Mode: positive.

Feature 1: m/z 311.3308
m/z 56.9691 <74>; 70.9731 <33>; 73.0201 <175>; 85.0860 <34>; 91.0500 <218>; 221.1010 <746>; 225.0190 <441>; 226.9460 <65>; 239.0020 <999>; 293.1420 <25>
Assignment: Likely siloxane background ion. This scan alone may not settle the call. Eluted at 58.2 min.

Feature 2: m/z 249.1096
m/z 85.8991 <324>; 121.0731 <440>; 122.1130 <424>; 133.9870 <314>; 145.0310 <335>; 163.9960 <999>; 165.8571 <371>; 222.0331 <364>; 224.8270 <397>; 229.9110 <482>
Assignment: Composition C12H18NaO4+; not identified further. This ion alone may not settle the call. Much of the strong signal is not assigned to this ion. Eluted at 58.3 min.

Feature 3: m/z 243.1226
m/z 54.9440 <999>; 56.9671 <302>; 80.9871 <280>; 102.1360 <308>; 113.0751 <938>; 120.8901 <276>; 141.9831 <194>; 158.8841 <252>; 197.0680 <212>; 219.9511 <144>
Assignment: Best ion formula, uncertain: C12H19O5+. This ion alone may not settle the call. Much of the strong signal is not assigned to this ion. Eluted at 58.3 min.

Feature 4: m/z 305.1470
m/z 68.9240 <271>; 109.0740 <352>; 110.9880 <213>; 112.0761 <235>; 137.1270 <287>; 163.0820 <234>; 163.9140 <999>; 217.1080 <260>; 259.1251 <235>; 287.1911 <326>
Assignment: Best ion formula, uncertain: C14H22N2NaO4+. This ion alone may not settle the call. Much of the strong signal is not assigned to this ion. Eluted at 58.2 min.

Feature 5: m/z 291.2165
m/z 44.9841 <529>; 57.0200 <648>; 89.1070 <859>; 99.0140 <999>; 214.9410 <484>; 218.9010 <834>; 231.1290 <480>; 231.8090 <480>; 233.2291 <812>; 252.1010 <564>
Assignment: Unknown. Eluted at 58.2 min.

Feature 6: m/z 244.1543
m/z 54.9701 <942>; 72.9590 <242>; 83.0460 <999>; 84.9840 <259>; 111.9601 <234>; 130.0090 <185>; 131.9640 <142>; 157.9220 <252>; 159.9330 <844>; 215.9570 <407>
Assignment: Best ion formula, uncertain: C12H22NO4+. Much of the strong signal is not assigned to this ion. Eluted at 58.3 min.

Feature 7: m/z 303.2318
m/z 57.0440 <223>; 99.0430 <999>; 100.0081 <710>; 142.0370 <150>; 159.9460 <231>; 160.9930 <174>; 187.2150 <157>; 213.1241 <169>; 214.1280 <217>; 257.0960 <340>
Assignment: Best ion formula, uncertain: C20H31O2+. Much of the strong signal is not assigned to this ion. Eluted at 58.2 min.

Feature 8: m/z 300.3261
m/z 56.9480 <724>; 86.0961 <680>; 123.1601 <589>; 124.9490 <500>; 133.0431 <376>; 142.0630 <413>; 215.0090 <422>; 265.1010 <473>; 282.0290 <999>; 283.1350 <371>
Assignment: Unassigned. Eluted at 58.3 min.

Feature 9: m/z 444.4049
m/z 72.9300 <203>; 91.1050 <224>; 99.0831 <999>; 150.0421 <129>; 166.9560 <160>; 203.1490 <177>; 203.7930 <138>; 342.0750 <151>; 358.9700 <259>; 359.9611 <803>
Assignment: Composition C26H54NO4+; not identified further. This scan alone may not settle the call. Much of the strong signal is not assigned to this ion. Eluted at 58.2 min.

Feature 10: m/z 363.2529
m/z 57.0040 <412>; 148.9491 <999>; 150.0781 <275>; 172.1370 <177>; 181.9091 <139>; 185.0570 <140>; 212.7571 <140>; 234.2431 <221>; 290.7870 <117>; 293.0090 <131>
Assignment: Best ion formula, uncertain: C22H35O4+. Much of the strong signal is not assigned to this ion. Eluted at 58.2 min.

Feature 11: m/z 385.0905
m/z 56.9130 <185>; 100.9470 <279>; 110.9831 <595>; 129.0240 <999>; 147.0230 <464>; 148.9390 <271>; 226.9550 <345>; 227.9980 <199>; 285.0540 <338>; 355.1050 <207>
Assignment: Likely siloxane background ion. This scan alone may not settle the call. Eluted at 58.3 min.

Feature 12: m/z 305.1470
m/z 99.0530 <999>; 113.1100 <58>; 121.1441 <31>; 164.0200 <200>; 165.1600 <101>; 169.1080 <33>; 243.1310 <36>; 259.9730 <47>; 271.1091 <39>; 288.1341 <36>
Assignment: Best ion formula, uncertain: C14H22N2NaO4+. This ion alone may not settle the call. Eluted at 58.3 min.
Peaks:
  99.0530: C2H8N2NaO+

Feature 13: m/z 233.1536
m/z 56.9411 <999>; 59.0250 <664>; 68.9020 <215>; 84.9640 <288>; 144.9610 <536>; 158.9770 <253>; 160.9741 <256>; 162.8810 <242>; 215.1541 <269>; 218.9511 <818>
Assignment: Unassigned. Eluted at 58.3 min.

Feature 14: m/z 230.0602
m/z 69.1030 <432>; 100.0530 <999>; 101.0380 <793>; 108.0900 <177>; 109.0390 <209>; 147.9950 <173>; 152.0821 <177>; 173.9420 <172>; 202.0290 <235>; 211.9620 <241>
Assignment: Neutral losses: C2H4 to 202.0290. Eluted at 58.3 min.

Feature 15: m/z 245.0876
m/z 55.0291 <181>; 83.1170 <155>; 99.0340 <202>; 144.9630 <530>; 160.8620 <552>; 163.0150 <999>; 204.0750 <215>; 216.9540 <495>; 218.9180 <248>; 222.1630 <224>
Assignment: Not annotated. Eluted at 58.3 min.

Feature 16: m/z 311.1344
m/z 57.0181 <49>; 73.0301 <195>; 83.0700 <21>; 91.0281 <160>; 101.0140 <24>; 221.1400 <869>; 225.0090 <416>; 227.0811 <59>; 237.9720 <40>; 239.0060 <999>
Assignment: Likely siloxane background ion. This scan alone may not settle the call. Eluted at 58.2 min.

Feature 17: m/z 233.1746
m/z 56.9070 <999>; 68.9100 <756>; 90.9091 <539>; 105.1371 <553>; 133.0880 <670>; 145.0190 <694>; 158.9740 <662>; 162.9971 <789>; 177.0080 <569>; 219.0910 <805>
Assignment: Unknown. Eluted at 58.2 min.

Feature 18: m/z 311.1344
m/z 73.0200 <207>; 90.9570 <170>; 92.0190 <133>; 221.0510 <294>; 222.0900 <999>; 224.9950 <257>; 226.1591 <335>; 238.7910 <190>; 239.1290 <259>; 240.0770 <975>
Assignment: Likely siloxane background ion. This scan alone may not settle the call. Eluted at 58.2 min.

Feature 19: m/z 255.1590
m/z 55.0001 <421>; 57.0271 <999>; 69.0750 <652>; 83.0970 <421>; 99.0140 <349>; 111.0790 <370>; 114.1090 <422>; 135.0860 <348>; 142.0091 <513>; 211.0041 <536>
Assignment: Unknown. Eluted at 58.2 min.

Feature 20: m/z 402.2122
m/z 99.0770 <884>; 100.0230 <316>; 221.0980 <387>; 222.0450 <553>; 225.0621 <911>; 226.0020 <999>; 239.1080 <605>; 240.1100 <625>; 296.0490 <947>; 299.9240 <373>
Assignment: Best ion formula, uncertain: C19H32NO8+. This scan alone may not settle the call. Much of the strong signal is not assigned to this ion. Eluted at 58.3 min.

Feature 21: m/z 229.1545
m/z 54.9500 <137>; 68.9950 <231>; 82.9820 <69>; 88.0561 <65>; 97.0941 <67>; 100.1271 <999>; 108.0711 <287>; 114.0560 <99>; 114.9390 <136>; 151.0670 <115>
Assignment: Best ion formula, uncertain: C11H21N2O3+. This scan alone may not settle the call. Much of the strong signal is not assigned to this ion. Eluted at 58.2 min.

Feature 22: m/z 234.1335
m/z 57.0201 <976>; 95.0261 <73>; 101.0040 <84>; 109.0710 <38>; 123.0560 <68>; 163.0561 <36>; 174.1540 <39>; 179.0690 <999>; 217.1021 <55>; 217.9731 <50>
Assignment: Best ion formula, uncertain: C10H20NO5+. Much of the strong signal is not assigned to this ion. Eluted at 58.2 min.

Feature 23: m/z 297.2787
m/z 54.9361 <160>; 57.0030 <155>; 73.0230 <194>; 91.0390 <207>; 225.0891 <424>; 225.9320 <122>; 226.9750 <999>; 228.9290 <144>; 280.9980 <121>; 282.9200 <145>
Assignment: Best ion formula, uncertain: C19H37O2+. Much of the strong signal is not assigned to this ion. Eluted at 58.3 min.

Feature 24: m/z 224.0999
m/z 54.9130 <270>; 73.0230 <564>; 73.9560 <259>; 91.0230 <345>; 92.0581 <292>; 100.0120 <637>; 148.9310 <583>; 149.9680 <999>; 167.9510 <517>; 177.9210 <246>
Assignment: Neutral losses: C5H8O4 to 92.0581. Eluted at 58.2 min.

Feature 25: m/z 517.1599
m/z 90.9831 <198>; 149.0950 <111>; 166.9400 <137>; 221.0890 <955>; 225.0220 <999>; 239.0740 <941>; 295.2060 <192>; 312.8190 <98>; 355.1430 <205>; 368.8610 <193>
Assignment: Formula candidates: C20H29N4O10S+ (66% of fragment height). Eluted at 58.2 min.

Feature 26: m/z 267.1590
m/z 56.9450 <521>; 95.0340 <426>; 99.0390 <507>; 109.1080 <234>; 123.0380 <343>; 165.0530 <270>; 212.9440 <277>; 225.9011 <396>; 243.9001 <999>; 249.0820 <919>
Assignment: Not annotated. Eluted at 58.3 min.

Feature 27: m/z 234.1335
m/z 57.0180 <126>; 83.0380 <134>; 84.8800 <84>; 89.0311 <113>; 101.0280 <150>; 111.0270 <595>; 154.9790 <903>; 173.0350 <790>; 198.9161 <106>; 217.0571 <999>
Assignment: Best ion formula, uncertain: C10H20NO5+. This ion alone may not settle the call. Much of the strong signal is not assigned to this ion. Eluted at 58.2 min.

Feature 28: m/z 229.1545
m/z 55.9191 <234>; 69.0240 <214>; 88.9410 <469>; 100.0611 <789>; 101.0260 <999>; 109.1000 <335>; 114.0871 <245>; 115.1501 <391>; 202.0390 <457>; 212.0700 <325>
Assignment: Best ion formula, uncertain: C11H21N2O3+. This scan alone may not settle the call. Much of the strong signal is not assigned to this ion. Eluted at 58.2 min.

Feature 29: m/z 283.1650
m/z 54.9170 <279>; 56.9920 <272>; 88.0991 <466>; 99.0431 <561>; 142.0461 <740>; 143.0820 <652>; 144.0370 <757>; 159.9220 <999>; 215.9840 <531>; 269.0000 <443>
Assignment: Best ion formula, uncertain: C14H23N2O4+. This scan alone may not settle the call. Much of the strong signal is not assigned to this ion. Eluted at 58.3 min.

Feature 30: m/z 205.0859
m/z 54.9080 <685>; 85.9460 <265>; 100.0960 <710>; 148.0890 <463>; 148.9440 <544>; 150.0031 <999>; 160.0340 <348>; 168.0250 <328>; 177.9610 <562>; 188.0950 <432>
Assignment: Best ion formula, uncertain: C12H13O3+. Much of the strong signal is not assigned to this ion. Eluted at 58.2 min.

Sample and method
Organism: Homo sapiens
MS platform: Orbitrap Eclipse
Study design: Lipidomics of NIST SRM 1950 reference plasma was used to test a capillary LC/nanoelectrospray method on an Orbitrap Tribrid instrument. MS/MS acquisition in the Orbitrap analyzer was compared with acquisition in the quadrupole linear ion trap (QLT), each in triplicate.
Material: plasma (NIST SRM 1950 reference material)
Method: MS/MS in quadrupole linear ion trap
Project: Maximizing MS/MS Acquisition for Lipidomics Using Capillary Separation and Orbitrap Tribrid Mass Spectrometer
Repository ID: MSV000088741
